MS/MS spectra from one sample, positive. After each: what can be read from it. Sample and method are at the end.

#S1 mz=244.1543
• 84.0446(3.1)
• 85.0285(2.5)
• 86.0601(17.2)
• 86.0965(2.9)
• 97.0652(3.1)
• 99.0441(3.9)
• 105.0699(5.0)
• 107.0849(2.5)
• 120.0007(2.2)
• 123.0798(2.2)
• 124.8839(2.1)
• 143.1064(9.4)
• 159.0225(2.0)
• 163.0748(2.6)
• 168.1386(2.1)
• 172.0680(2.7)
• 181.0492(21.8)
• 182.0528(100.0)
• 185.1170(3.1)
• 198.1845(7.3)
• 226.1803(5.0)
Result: Composition C12H22NO4+; not identified further. Another ion of the same compound would help confirm this. Much of the strong signal is not assigned to this ion. Elutes at 2.1 min.

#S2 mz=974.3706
• 81.0335(1.3)
• 85.0285(2.3)
• 87.0441(3.7)
• 97.0284(5.3) (C5H5O2+)
• 115.0389(7.3) (C5H7O3+)
• 125.0597(2.0)
• 133.0495(5.3) (C5H9O4+)
• 153.0546(14.3) (C8H9O3+)
• 154.0626(2.1)
• 167.0701(5.4) (C9H11O3+)
• 170.0571(4.2)
• 178.0620(2.1)
• 185.0807(100.0) (C9H13O4+)
• 194.0572(10.0)
• 195.0648(2.2)
• 197.0807(8.3) (C10H13O4+)
• 209.0807(23.6) (C11H13O4+)
• 221.0807(2.5)
• 223.0965(1.4)
• 227.0913(14.2) (C11H15O5+)
• 235.0958(1.3)
• 251.0913(5.6) (C13H15O5+)
• 263.0912(6.7) (C14H15O5+)
• 281.1018(13.7) (C14H17O6+)
• 299.1121(4.0)
• 311.1123(2.5)
• 317.1232(2.7)
• 347.1353(1.9)
Result: Best ion formula, uncertain: C40H64NO26+. Estimated probability 0.67. Elutes at 2.2 min.

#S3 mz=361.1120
• 87.0440(17.9) (C4H7O2+)
• 88.0474(5.1)
• 104.0744(4.6)
• 112.1073(4.6)
• 123.0442(14.2) (C7H7O2+)
• 135.0446(4.0)
• 139.0840(92.1)
• 149.0591(7.0) (C9H9O2+)
• 153.0547(5.0) (C8H9O3+)
• 174.1487(8.5)
• 181.0494(100.0) (C9H9O4+ (C6H12O6 lost))
• 185.0807(6.1) (C9H13O4+ (C6H8O6 lost))
• 191.0353(4.4)
• 196.0937(22.7)
• 216.1243(5.7)
• 217.1255(4.9)
• 267.1316(8.4)
• 271.0967(8.5)
• 303.1421(7.0)
Result: Ion C15H21O10+, likely [M+H]+ of C15H20O10; structure open. Estimated probability 0.82. Elutes at 2.0 min.
Candidates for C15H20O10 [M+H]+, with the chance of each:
  syringoylglucose, COc1cc(C(=O)C(=O)C(O)C(O)C(O)C(O)CO)cc(OC)c1O: 30%
  COc1cc(C(=O)OCC2OC(O)C(O)C(O)C2O)cc(OC)c1O: 10%
  COc1cc(C(=O)C2(O)OC(CO)C(O)C(O)C2O)cc(OC)c1O: 4%
  Benzoic acid + 1O, 2MeO, O-Hex, COc1cc(C(=O)OC2OC(CO)C(O)C(O)C2O)cc(OC)c1O: 4%
  COc1cc(C(=O)OC2C(O)OC(CO)C(O)C2O)cc(OC)c1O: 4%
  something else: 48%

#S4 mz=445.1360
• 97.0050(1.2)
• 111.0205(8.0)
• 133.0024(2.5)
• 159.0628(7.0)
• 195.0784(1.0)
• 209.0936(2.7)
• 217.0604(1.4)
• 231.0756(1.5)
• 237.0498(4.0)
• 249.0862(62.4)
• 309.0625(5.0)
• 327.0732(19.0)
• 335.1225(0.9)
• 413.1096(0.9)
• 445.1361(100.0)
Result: Tentative formulas, best first: C14H32NaO10P2+ (100% of fragment height). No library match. Elutes at 2.1 min.

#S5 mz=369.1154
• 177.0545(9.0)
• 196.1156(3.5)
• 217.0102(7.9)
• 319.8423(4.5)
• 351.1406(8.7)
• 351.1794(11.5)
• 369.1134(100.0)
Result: Composition C15H22NaO9+; not identified further. A better scan would help confirm this. Elutes at 2.0 min.

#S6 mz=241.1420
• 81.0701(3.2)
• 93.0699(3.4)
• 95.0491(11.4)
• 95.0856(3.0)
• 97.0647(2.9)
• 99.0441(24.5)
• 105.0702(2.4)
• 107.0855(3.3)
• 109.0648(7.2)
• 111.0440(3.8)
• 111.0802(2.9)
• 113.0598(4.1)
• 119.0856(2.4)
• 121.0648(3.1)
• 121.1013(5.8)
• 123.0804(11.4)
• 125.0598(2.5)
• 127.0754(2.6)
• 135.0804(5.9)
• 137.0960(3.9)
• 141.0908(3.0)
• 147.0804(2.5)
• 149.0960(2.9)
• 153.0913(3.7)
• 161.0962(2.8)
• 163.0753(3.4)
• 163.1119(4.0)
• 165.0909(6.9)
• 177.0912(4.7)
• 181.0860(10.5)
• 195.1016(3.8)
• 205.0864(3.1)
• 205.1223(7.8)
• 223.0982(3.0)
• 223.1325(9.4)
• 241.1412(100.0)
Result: Losses from the precursor: H2O to 223.1325. Low-mass fragments fit 163.1119 C11H15O+, 153.0913 C9H13O2+, 149.0960 C10H13O+, 141.0908 C8H13O2+, 137.0960 C9H13O+, 127.0754 C7H11O2+, 125.0598 C7H9O2+, 121.1013 C9H13+, 121.0648 C8H9O+, 119.0856 C9H11+, 113.0598 C6H9O2+, 111.0802 C7H11O+, 111.0440 C6H7O2+, 109.0648 C7H9O+, 107.0855 C8H11+, 105.0702 C8H9+, 99.0441 C5H7O2+, 97.0647 C6H9O+, 95.0856 C7H11+, 95.0491 C6H7O+, 93.0699 C7H9+, 81.0701 C6H9+. No confident formula. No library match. Elutes at 2.2 min.

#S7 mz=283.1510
• 87.0438(1.8)
• 89.0598(86.1) (C4H9O2+ (C9H15NaO3 lost))
• 93.0696(1.9)
• 95.0492(15.8) (C6H7O+ (C7H17NaO4 lost))
• 95.0854(2.5)
• 97.0647(2.0)
• 99.0441(10.9) (C5H7O2+ (C8H17NaO3 lost))
• 107.0703(1.7)
• 107.0853(2.0)
• 109.0649(6.7) (C7H9O+ (C6H15NaO4 lost))
• 111.0803(2.3)
• 113.0595(1.8)
• 123.0423(1.7)
• 123.0802(2.9)
• 125.0594(1.5)
• 127.0752(1.5)
• 133.0859(28.9) (C6H13O3+ (C7H11NaO2 lost))
• 137.0956(2.1)
• 147.0801(1.6)
• 149.0958(1.9)
• 153.0913(5.1) (C9H13O2+ (C4H11NaO3 lost))
• 159.1169(1.7)
• 161.0957(2.6)
• 167.0690(1.9)
• 177.1118(5.7) (C8H17O4+ (C5H7NaO lost))
• 177.1264(1.5)
• 187.1111(2.2)
• 189.0910(1.8)
• 195.1217(1.4)
• 205.1227(3.8) (C13H17O2+ (H7NaO3 lost))
• 207.1006(2.7)
• 225.1111(4.1)
• 247.1325(3.3)
• 265.1061(6.1)
• 265.1416(11.9) (C13H22NaO4+ (H2O lost))
• 283.1509(100.0) (C13H24NaO5+ precursor)
Result: Ion C13H24NaO5+, likely [M+Na]+ of C13H24O5; structure open. A better scan would help confirm this. Estimated probability 0.76. Elutes at 2.1 min.

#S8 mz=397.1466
• 81.0700(1.2) (C6H9+)
• 97.0049(1.4)
• 99.0803(1.0) (C6H11O+)
• 111.0205(4.5)
• 135.0204(0.7)
• 177.0675(10.0)
• 185.0420(4.3) (C6H10NaO5+)
• 189.0522(0.6)
• 191.0830(1.1)
• 219.0627(1.8) (C10H12NaO4+ (C7H14O5 lost))
• 234.0863(18.5) (C11H15NaO4+•)
• 235.0941(16.1) (C11H16NaO4+ (C6H10O5 lost))
• 287.0803(2.0)
• 301.0963(1.7)
• 366.1278(1.1)
• 367.1352(1.5) (C16H24NaO8+ (CH2O lost))
• 397.1465(100.0) (C17H26NaO9+ precursor)
Result: Tentatively Dihydrosyringin, COc1cc(CCCO)cc(OC)c1OC1OC(CO)C(O)C(O)C1O or a related isomer (C17H26O9, [M+Na]+). Class: Organooxygen compounds. Estimated probability 0.51. Elutes at 2.1 min.
Candidates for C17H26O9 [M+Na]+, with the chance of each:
  Dihydrosyringin, COc1cc(CCCO)cc(OC)c1OC1OC(CO)C(O)C(O)C1O: 51%
  something else: 49%

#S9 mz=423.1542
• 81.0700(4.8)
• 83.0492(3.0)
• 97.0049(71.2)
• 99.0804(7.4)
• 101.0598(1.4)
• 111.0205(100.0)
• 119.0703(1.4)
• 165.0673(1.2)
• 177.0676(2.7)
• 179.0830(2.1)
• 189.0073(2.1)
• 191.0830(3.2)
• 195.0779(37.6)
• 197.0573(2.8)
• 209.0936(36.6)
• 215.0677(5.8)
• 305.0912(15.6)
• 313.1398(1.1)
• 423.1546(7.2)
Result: Low-mass fragments fit 99.0804 C6H11O+. Tentative formulas, best first: C19H29NaO7P+ (100% of fragment height); C14H33O10P2+ (100% of fragment height). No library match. Elutes at 2.1 min.

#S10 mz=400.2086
• 75.0975(1.6)
• 86.0965(20.3) (C5H12N+)
• 97.1011(2.3)
• 104.1070(79.9) (C5H14NO+)
• 124.9998(8.1) (C2H6O4P+)
• 125.8517(1.8)
• 184.0733(100.0) (C5H15NO4P+)
• 217.1436(8.3) (C11H21O4+ (C5H14NO4P lost))
• 261.1926(1.9)
• 382.1985(7.4) (C16H33NO7P+ (H2O lost))
• 400.2072(29.1) (C16H35NO8P+ precursor)
Result: A weak lead: LPC 8:0;O, C16H34NO8P, [M+H]+. Estimated probability 0.62. Elutes at 2.2 min.

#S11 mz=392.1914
• 85.0285(3.1)
• 97.0281(1.7)
• 103.0542(1.7)
• 107.0490(14.3) (C7H7O+)
• 135.0803(10.0)
• 145.0491(1.9)
• 149.0605(1.4)
• 163.0753(47.1) (C10H11O2+)
• 167.0703(86.6) (C9H11O3+)
• 181.0861(1.5)
• 195.1015(44.2) (C11H15O3+ (C6H15NO6 lost))
• 213.1120(100.0) (C11H17O4+ (C6H13NO5 lost))
• 307.2516(1.3)
Result: Tentatively Dihydrosyringin, COc1cc(CCCO)cc(OC)c1OC1OC(CO)C(O)C(O)C1O or a related isomer (C17H26O9, [M+NH4]+). Class: Organooxygen compounds. Estimated probability 0.60. Elutes at 2.1 min.
Candidates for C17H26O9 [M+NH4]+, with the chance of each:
  Dihydrosyringin, COc1cc(CCCO)cc(OC)c1OC1OC(CO)C(O)C(O)C1O: 60%
  something else: 40%

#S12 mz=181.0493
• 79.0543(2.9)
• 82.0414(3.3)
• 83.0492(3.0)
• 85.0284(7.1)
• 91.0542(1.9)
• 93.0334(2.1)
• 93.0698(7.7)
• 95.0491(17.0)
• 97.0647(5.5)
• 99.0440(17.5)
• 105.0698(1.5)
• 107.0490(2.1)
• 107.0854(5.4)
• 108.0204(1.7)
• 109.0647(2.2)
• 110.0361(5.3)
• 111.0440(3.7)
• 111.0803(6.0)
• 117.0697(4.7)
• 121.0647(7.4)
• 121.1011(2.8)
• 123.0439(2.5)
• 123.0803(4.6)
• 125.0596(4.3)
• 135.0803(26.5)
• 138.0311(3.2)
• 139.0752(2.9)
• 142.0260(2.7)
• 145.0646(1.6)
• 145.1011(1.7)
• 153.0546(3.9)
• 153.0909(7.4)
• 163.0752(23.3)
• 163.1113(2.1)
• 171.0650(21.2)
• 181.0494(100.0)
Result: Composition C9H9O4+; not identified further. Elutes at 2.0 min.

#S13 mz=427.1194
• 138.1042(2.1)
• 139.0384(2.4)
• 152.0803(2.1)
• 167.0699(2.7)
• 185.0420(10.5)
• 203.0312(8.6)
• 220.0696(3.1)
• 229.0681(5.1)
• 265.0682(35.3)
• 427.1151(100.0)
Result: Tentative formulas, best first: C17H24NaO11+ (100% of fragment height). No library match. Elutes at 2.1 min.

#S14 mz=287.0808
• 79.0544(3.5)
• 81.0700(10.1) (C6H9+)
• 97.0049(17.8) (CH6O3P+ (C8H15O3P lost))
• 99.0804(10.4) (C6H11O+ (C3H10O5P2 lost))
• 111.0205(5.8) (C2H8O3P+ (C7H13O3P lost))
• 135.0205(8.0) (C4H8O3P+ (C5H13O3P lost))
• 177.0674(100.0) (C7H14O3P+ (C2H7O3P lost))
• 287.0807(20.9) (C9H21O6P2+ precursor)
Result: Likely CCC1(COP(C)(=O)OC)COP(C)(=O)OC1 (C9H20O6P2, [M+H]+). Class: Organooxygen compounds. Estimated probability 0.78. Elutes at 2.1 min.
Candidates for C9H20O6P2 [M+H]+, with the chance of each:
  CCC1(COP(C)(=O)OC)COP(C)(=O)OC1: 78%
  something else: 22%

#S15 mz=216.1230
• 84.0446(10.0) (C4H6NO+ (C6H12O3 lost))
• 87.0701(8.8)
• 92.0494(27.4) (C6H6N+ (C4H12O4 lost))
• 93.0783(8.7)
• 94.0652(8.5) (C6H8N+ (C4H10O4 lost))
• 95.0489(18.2) (C6H7O+ (C4H11NO3 lost))
• 96.0807(18.5) (C6H10N+ (C4H8O4 lost))
• 99.0439(39.7) (C5H7O2+ (C5H11NO2 lost))
• 106.0287(20.1) (C6H4NO+ (C4H14O3 lost))
• 124.0213(24.9)
• 124.0758(55.9) (C7H10NO+ (C3H8O3 lost))
• 124.0866(8.8)
• 134.0057(68.7)
• 135.0797(11.1)
• 152.0162(92.6)
• 153.9775(22.2)
• 163.0752(15.3) (C10H11O2+ (2 H2O + NH3 lost))
• 169.9727(92.2)
• 170.1175(51.4) (C9H16NO2+ (CH2O2 lost))
• 181.0855(100.0) (C10H13O3+ (H2O + NH3 lost))
• 198.1120(77.0) (C10H16NO3+ (H2O lost))
• 198.1481(18.9)
• 199.0964(16.3) (C10H15O4+ (NH3 lost))
Result: Best ion formula, uncertain: C10H18NO4+. Estimated probability 0.74. Elutes at 2.0 min.

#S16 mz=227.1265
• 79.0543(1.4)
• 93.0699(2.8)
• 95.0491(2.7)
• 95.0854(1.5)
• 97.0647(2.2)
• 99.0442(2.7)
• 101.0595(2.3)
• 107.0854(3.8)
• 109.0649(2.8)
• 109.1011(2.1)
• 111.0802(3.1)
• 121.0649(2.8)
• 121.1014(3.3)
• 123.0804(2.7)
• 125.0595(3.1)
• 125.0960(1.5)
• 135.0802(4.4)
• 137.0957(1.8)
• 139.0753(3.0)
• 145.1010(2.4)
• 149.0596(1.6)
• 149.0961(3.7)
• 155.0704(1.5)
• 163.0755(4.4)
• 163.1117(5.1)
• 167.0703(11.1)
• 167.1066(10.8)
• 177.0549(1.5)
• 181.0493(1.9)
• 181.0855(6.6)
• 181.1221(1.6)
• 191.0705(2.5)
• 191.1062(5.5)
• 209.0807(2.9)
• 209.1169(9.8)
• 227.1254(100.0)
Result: Losses from the precursor: H2O to 209.1169, 2 H2O to 191.1062, CH2O2 to 181.1221, C2H6O to 181.0855. Low-mass fragments fit 163.1117 C11H15O+, 155.0704 C8H11O3+, 149.0961 C10H13O+, 125.0960 C8H13O+, 125.0595 C7H9O2+, 121.1014 C9H13+, 121.0649 C8H9O+, 111.0802 C7H11O+, 109.1011 C8H13+, 109.0649 C7H9O+, 107.0854 C8H11+, 101.0595 C5H9O2+, 99.0442 C5H7O2+, 97.0647 C6H9O+, 95.0854 C7H11+, 95.0491 C6H7O+, 93.0699 C7H9+, 79.0543 C6H7+. No confident formula. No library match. Elutes at 2.1 min.

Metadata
Species named by the depositors: Homo sapiens
MS platform: Q Exactive
Study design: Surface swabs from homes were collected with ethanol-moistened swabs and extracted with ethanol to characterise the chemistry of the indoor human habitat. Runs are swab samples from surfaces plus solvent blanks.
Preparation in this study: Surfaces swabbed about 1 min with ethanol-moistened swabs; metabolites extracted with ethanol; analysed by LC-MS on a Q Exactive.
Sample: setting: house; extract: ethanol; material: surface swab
Study: Homechem LCMS data
